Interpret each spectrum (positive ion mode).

{"id": "F1", "precursor": 433.1675, "charge_state": "1+", "msms": [[80.8785, 110], [301.1252, 1169, "C12H22NaO7+"], [335.0962, 1456], [423.1352, 136], [433.1682, 9999, "C17H30NaO11+ precursor"]]}
Result: Tentative composition C17H30NaO11+. Eluted at 1.6 min.

{"id": "F2", "precursor": 551.2096, "charge_state": "1+", "msms": [[138.0183, 237], [191.1344, 222], [199.8044, 269], [210.1284, 266], [257.1150, 7411, "C14H18NaO3+"], [274.7031, 287], [285.1471, 248], [317.0841, 7055, "C11H18NaO9+"], [356.9993, 257], [551.2094, 9999, "C25H36NaO12+ precursor"]]}
Result: Tentative composition C25H36NaO12+. Eluted at 3.0 min.
Structure candidates for C25H36O12 [M+Na]+, most likely first: C=CC1(C)CC2OC(=O)C(C)=C2CC1C(=C)OC1OC(COC2OCC(O)(CO)C2O)C(O)C(O)C1O (0.16); other (0.84)

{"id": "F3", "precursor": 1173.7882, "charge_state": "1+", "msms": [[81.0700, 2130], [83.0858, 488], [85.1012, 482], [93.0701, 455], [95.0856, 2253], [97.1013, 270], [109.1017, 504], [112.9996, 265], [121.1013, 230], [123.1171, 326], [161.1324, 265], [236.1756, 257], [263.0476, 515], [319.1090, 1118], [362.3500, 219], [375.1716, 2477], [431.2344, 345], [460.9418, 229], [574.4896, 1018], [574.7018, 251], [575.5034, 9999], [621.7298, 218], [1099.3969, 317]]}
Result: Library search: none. No formula scored well. Fragments with one fitting formula: 109.1017 C8H13+, 95.0856 C7H11+, 81.0700 C6H9+. Eluted at 5.5 min.

{"id": "F4", "precursor": 504.3245, "charge_state": "1+", "msms": [[136.0102, 398], [232.9287, 580], [263.0472, 1666, "C13H12O4P+"], [310.2935, 435], [313.8812, 431], [319.1101, 3454, "C17H20O4P+"], [375.1717, 9999, "C21H28O4P+"], [431.2338, 3713, "C25H36O4P+ (C4H11N lost)"], [487.2979, 2226, "C29H44O4P+ (NH3 lost)"]]}
Result: Tentatively CC(C)(C)c1cc2c(c(C(C)(C)C)c1)OP(=O)(O)Oc1c(cc(C(C)(C)C)cc1C(C)(C)C)C2 (C29H43O4P, [M+NH4]+). Eluted at 7.8 min.
Structure candidates for C29H43O4P [M+NH4]+, most likely first: CC(C)(C)c1cc2c(c(C(C)(C)C)c1)OP(=O)(O)Oc1c(cc(C(C)(C)C)cc1C(C)(C)C)C2 (0.63); other (0.37)

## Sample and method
Organism or sample type: Cucumis melo
Mass spectrometer: Q Exactive
Material: root
Treatment: Pseudomonas 1606 and 3610 together
Data set: bacterized plants
Tags: Bacterized plants
